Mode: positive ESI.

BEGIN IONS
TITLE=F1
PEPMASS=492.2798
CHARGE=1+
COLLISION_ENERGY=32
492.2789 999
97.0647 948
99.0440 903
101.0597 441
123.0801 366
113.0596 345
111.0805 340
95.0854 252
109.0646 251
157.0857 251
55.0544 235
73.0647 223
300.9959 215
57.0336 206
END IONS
Best ion formula, uncertain: C23H42NO10+. This scan alone may not settle the call. (p = 0.86). Elutes at 837 s.

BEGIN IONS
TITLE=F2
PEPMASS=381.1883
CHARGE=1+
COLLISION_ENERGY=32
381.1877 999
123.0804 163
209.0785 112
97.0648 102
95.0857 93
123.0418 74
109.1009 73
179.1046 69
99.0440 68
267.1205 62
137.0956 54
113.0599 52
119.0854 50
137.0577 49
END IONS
Main product ions: 209.0785 C9H14NaO4+, 179.1046 C9H16NaO2+, 123.0418 C5H8NaO2+, 109.1009 C8H13+, 97.0648 C6H9O+, 95.0857 C7H11+. Likely formula C18H30O7 ([M+Na]+, ion C18H30NaO7+). (p = 0.86) The spectrum may be mixed. Elutes at 837 s.

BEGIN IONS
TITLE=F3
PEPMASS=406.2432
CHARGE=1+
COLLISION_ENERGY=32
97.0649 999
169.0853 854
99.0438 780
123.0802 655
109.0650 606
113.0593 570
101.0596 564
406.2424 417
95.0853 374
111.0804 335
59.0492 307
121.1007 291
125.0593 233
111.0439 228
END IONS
Fragment formulas: 169.0853 C9H13O3+, 109.0650 C7H9O+, 99.0438 C5H7O2+, 97.0649 C6H9O+. Likely formula C19H32O8 ([M+NH4]+, ion C19H36NO8+). (p = 0.87). Elutes at 837 s.

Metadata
Source: Mus musculus
Instrument: Thermo Q Exactive HF hybrid Orbitrap
Medium: standard chow diet
Material: liver
Title: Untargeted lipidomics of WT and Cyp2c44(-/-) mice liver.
